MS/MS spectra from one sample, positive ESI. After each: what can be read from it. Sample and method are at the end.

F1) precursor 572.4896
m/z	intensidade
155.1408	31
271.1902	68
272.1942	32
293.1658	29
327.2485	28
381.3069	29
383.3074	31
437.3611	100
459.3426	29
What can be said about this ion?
Ion formula probably C33H66NO6+. Much of the strong signal is not assigned to this ion. RT 676 s.

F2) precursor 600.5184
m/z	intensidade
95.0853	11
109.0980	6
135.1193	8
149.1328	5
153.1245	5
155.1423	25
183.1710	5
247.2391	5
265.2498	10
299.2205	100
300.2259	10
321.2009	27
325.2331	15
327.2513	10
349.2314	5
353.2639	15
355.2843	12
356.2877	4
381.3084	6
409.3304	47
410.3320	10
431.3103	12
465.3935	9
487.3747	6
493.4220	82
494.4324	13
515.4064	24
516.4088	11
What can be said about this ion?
Ion C35H70NO6+, likely [M+NH4]+ of C35H66O6; structure open. Much of the strong signal is not assigned to this ion. RT 709 s.

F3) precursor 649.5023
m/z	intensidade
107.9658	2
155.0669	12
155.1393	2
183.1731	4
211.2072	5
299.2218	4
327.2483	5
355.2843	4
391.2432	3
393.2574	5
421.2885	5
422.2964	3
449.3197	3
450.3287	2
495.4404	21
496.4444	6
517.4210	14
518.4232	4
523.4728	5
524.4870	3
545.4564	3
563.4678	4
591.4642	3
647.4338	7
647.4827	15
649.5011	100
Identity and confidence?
Ion formula probably C37H70NaO7+. RT 717 s.
Assigned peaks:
- 155.0669 = C6H12NaO3+
- 183.1731 = C12H23O+
- 299.2218 = C17H31O4+
- 327.2483 = C17H36NaO4+
- 355.2843 = C21H39O4+
- 391.2432 = C21H36NaO5+
- 393.2574 = C21H38NaO5+
- 421.2885 = C23H42NaO5+
- 449.3197 = C25H46NaO5+
- 495.4404 = C31H59O4+ loss of C6H11NaO3
- 517.4210 = C31H58NaO4+ loss of C6H12O3
- 523.4728 = C33H63O4+ loss of C4H7NaO3
- 545.4564 = C35H61O4+ loss of C2H9NaO3
- 563.4678 = C35H63O5+ loss of C2H7NaO2
- 649.5011 = C37H70NaO7+ precursor

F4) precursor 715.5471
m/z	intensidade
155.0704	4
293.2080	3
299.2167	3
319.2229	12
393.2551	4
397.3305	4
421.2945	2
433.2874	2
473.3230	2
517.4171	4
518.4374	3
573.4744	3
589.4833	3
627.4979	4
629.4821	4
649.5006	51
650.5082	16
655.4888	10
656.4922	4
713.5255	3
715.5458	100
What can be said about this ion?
Ion formula probably C42H76NaO7+. (p = 0.59). RT 715 s.
Assigned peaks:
- 155.0704 = C8H11O3+
- 293.2080 = C16H30NaO3+
- 299.2167 = C15H32NaO4+
- 319.2229 = C18H32NaO3+
- 397.3305 = C24H45O4+
- 421.2945 = C25H41O5+
- 473.3230 = C27H46NaO5+
- 589.4833 = C37H65O5+ loss of C5H11NaO2
- 627.4979 = C40H67O5+ loss of C2H9NaO2
- 655.4888 = C39H68NaO6+ loss of C3H8O
- 715.5458 = C42H76NaO7+ precursor

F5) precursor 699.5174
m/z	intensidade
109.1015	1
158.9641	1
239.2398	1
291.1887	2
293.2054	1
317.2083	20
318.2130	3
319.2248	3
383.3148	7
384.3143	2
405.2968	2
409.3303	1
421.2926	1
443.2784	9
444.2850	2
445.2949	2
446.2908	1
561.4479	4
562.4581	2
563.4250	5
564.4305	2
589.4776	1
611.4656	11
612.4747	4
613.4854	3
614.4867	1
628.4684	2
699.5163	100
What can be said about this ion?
Ion formula probably C41H72NaO7+. (p = 0.69). RT 688 s.
Assigned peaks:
- 109.1015 = C8H13+
- 383.3148 = C23H43O4+
- 409.3303 = C25H45O4+
- 444.2850 = C25H41NaO5+•
- 445.2949 = C27H41O5+
- 563.4250 = C32H60NaO6+ loss of C9H12O
- 612.4747 = C39H64O5+•
- 699.5163 = C41H72NaO7+ precursor

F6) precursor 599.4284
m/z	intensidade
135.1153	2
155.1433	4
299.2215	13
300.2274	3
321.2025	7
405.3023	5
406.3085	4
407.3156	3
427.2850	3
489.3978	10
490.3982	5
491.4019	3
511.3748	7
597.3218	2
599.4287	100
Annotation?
Ion formula probably C35H60NaO6+. RT 660 s.
Assigned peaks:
- 155.1433 = C10H19O+
- 299.2215 = C17H31O4+
- 321.2025 = C17H30NaO4+
- 406.3085 = C25H42O4+•
- 407.3156 = C25H43O4+ loss of C10H17NaO2
- 599.4287 = C35H60NaO6+ precursor

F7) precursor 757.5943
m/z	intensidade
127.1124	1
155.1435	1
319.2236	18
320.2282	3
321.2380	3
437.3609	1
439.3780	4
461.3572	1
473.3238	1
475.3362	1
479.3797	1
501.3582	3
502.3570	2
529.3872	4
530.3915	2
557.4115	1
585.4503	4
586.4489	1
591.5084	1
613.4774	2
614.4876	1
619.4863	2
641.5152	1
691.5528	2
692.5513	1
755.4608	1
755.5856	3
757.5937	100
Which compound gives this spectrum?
Ion formula probably C45H82NaO7+. RT 776 s.
Assigned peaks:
- 319.2236 = C18H32NaO3+
- 321.2380 = C18H34NaO3+
- 439.3780 = C27H51O4+
- 461.3572 = C27H50NaO4+
- 475.3362 = C27H48NaO5+
- 529.3872 = C31H54NaO5+
- 585.4503 = C35H62NaO5+ loss of C10H20O2
- 591.5084 = C39H68NaO2+ loss of C6H14O5
- 613.4774 = C37H66NaO5+ loss of C8H16O2
- 619.4863 = C36H68NaO6+ loss of C9H14O
- 757.5937 = C45H82NaO7+ precursor

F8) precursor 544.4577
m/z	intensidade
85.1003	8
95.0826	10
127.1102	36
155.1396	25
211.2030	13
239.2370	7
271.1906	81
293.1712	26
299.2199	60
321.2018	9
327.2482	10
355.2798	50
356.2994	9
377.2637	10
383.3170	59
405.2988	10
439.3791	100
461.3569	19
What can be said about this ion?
Ion formula probably C31H62NO6+. This scan alone may not settle the call. RT 676 s.

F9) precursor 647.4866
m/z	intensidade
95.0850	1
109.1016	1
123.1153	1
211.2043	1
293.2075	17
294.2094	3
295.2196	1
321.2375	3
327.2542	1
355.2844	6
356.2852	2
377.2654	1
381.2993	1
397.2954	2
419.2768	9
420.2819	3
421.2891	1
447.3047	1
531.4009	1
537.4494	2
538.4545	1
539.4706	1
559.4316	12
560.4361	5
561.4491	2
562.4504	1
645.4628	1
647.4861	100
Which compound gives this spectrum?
Ion formula probably C37H68NaO7+. RT 669 s.
Assigned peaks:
- 95.0850 = C7H11+
- 109.1016 = C8H13+
- 211.2043 = C14H27O+
- 293.2075 = C16H30NaO3+
- 321.2375 = C18H34NaO3+
- 355.2844 = C21H39O4+
- 381.2993 = C23H41O4+
- 397.2954 = C23H41O5+
- 419.2768 = C23H40NaO5+
- 421.2891 = C23H42NaO5+
- 447.3047 = C25H44NaO5+
- 531.4009 = C31H56NaO5+ loss of C6H12O2
- 647.4861 = C37H68NaO7+ precursor

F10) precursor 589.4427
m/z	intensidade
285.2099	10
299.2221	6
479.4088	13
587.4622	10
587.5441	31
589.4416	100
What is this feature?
Ion formula probably C34H62NaO6+. RT 693 s.

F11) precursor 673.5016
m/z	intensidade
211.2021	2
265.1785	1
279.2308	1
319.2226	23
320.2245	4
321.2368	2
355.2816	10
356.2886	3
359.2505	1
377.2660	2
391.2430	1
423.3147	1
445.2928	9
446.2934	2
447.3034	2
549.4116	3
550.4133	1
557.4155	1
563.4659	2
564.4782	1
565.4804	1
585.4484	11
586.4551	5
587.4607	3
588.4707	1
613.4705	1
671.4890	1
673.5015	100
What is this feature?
Ion formula probably C39H70NaO7+. RT 675 s.
Assigned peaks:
- 265.1785 = C16H25O3+
- 279.2308 = C18H31O2+
- 319.2226 = C18H32NaO3+
- 391.2430 = C21H36NaO5+
- 445.2928 = C25H42NaO5+
- 557.4155 = C33H58NaO5+ loss of C6H12O2
- 563.4659 = C35H63O5+ loss of C4H7NaO2
- 587.4607 = C35H64NaO5+ loss of C4H6O2
- 673.5015 = C39H70NaO7+ precursor

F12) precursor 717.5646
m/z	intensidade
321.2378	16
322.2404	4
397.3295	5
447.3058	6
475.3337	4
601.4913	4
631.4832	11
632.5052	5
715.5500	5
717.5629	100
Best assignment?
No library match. Candidate ion formulas, none certain: C39H77N2O9+, score 0.19. RT 744 s.

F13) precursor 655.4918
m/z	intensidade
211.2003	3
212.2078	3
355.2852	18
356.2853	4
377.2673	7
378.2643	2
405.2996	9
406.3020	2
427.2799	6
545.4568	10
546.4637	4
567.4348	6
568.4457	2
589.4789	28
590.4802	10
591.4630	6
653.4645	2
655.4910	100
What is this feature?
Ion C39H68NaO6+, likely [M+Na]+ of C39H68O6; structure open. (p = 0.82). RT 720 s.
Assigned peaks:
- 377.2673 = C23H37O4+
- 405.2996 = C25H41O4+
- 427.2799 = C25H40NaO4+
- 545.4568 = C35H61O4+ loss of C4H7NaO2
- 546.4637 = C35H62O4+•
- 567.4348 = C35H60NaO4+ loss of C4H8O2
- 591.4630 = C36H63O6+ loss of C3H5Na
- 655.4910 = C39H68NaO6+ precursor

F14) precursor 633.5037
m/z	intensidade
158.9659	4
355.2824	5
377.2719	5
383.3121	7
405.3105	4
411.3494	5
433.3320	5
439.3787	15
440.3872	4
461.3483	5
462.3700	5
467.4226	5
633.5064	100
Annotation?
Composition C37H70NaO6+; not identified further. This scan alone may not settle the call. RT 782 s.

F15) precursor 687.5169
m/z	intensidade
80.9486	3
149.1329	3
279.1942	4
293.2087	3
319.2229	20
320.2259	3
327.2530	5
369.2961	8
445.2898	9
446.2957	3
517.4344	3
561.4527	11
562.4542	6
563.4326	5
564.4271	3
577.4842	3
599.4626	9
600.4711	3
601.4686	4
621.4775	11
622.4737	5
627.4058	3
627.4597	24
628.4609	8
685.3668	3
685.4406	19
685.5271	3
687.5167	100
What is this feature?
Ion formula probably C40H72NaO7+. RT 688 s.
Assigned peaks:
- 149.1329 = C11H17+
- 279.1942 = C17H27O3+
- 319.2229 = C18H32NaO3+
- 327.2530 = C19H35O4+
- 369.2961 = C20H42NaO4+
- 445.2898 = C25H42NaO5+
- 627.4597 = C37H64NaO6+ loss of C3H8O
- 687.5167 = C40H72NaO7+ precursor

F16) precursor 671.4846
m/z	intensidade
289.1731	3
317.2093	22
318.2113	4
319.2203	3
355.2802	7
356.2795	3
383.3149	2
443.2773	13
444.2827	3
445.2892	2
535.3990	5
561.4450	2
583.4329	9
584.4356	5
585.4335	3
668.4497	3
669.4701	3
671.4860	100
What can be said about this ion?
Ion formula probably C39H68NaO7+. (p = 0.56). RT 663 s.
Assigned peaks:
- 355.2802 = C19H40NaO4+
- 383.3149 = C23H43O4+
- 443.2773 = C25H40NaO5+
- 445.2892 = C25H42NaO5+
- 535.3990 = C32H55O6+ loss of C7H13NaO
- 561.4450 = C33H62NaO5+ loss of C6H6O2
- 584.4356 = C35H61NaO5+•
- 671.4860 = C39H68NaO7+ precursor

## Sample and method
Source given for the study: food metagenome
Instrument: maXis
Preparation in this study: Standard global foodomics ethanol extraction; C18 reversed-phase UHPLC; Bruker maXis Impact QTOF, positive polarity LC-MS/MS.
Extract: ethanol extraction
Method: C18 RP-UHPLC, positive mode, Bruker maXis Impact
Material: milk-based drink
Title: GFOP beverage
